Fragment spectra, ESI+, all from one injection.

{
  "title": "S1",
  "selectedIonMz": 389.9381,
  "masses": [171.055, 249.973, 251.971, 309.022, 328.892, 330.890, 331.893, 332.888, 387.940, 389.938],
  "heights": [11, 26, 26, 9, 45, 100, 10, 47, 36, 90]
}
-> Reads as inorganic or metal-containing ion. Estimated probability 0.80. Elutes at 157 s.

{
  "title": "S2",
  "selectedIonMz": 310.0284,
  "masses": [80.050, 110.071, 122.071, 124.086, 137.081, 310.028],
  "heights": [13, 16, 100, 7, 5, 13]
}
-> Likely Nc1nc(C=CCNC(=O)c2cc(Br)c[nH]2)c[nH]1 (C11H12BrN5O, [M+H]+). Estimated probability 0.74. Elutes at 239 s.
Candidates for C11H12BrN5O [M+H]+, with the chance of each: Nc1nc(C=CCNC(=O)c2cc(Br)c[nH]2)c[nH]1 74% | not listed 26%

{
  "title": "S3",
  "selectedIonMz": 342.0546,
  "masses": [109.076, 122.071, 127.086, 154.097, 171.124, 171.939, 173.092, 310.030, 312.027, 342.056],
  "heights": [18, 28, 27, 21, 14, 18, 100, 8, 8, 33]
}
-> By mass alone: 122.071 C6H8N3+, 109.076 C6H9N2+. Elutes at 248 s.

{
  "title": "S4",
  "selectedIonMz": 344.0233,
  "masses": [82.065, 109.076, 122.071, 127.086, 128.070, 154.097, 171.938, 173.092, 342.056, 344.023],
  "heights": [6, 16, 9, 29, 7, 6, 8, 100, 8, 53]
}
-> Tentatively manzacidin A, CC1(COC(=O)c2cc(Br)c[nH]2)CC(C(=O)O)N=CN1 or a related isomer (C12H14BrN3O4, [M+H]+). Estimated probability 0.52. Elutes at 252 s.
Candidates for C12H14BrN3O4 [M+H]+, with the chance of each: manzacidin A, CC1(COC(=O)c2cc(Br)c[nH]2)CC(C(=O)O)N=CN1 39% | CC1(COC(=O)c2ccc(Br)[nH]2)CC(C(=O)O)N=CN1 4% | not listed 57%

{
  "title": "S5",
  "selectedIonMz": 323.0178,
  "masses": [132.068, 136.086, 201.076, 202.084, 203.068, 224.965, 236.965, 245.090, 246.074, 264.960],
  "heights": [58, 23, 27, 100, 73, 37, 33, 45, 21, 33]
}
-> No annotation. Elutes at 262 s.

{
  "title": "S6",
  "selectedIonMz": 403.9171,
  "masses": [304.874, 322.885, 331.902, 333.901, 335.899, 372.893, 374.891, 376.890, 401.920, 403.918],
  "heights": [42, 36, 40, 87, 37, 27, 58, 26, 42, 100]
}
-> Reads as inorganic or metal-containing ion. Estimated probability 0.80. Elutes at 263 s.

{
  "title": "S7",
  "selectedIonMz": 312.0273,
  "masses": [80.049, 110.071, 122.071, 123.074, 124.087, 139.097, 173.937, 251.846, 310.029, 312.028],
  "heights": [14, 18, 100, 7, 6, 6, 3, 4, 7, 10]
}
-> By mass alone: 122.071 C6H8N3+, 110.071 C5H8N3+, 80.049 C5H6N+. Possible markers: 110.071 (histidine immonium). Elutes at 265 s.

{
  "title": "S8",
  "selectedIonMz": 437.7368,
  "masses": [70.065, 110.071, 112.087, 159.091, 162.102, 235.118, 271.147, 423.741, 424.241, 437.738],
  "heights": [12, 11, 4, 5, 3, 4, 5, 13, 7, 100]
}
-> By mass alone: 162.102 C9H12N3+, 159.091 C10H11N2+, 112.087 C5H10N3+, 110.071 C5H8N3+, 70.065 C4H8N+. Possible markers: 159.091 (tryptophan immonium), 110.071 (histidine immonium), 70.065 (proline immonium). Elutes at 265 s.

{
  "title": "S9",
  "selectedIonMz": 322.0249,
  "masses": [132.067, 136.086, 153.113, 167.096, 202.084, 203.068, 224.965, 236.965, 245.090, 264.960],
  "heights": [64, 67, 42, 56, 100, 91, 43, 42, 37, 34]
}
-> No confident match or formula. Elutes at 269 s.

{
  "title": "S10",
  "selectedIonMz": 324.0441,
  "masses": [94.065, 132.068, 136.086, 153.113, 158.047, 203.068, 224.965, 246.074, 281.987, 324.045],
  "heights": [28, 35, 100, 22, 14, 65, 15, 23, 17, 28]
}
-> By mass alone: 94.065 C6H8N+. Elutes at 287 s.

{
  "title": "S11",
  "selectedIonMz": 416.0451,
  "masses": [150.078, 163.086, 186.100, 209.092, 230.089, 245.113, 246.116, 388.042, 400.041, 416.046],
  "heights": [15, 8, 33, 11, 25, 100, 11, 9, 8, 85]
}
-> Candidate ion formulas, none certain: C15H19BrN3O6+, score 0.25. Elutes at 296 s.

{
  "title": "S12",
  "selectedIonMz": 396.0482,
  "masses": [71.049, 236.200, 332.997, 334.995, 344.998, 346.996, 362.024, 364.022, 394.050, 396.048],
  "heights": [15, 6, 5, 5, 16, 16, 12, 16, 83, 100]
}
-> Neutral losses: CH4O to 364.022. By mass alone: 71.049 C4H7O+. Elutes at 302 s.

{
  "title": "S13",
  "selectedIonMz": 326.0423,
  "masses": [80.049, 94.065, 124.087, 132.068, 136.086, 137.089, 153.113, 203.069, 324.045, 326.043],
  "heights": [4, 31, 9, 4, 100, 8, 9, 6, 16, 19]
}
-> By mass alone: 136.086 C7H10N3+, 124.087 C6H10N3+, 94.065 C6H8N+. Elutes at 305 s.

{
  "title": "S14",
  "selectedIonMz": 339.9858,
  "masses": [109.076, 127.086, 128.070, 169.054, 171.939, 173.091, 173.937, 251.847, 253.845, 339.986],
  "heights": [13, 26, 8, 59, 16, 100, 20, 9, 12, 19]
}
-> By mass alone: 128.070 C6H10NO2+, 109.076 C6H9N2+. Elutes at 306 s.

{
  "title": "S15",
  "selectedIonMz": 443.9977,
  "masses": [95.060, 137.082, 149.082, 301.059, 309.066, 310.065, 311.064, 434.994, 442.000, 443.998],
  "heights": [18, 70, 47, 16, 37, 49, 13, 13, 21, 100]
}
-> By mass alone: 149.082 C7H9N4+, 95.060 C5H7N2+. Elutes at 307 s.

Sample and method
Organism or sample type: Stylissa (sponge)
Study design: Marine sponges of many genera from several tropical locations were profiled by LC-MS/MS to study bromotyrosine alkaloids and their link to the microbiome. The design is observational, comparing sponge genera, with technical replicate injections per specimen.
This injection: material: frozen sponge tissue; extract: dichloromethane-methanol (1:1); method: C18 reversed phase, positive ESI, Bruker ImpactII Qq-TOF; setting: Guam
Project: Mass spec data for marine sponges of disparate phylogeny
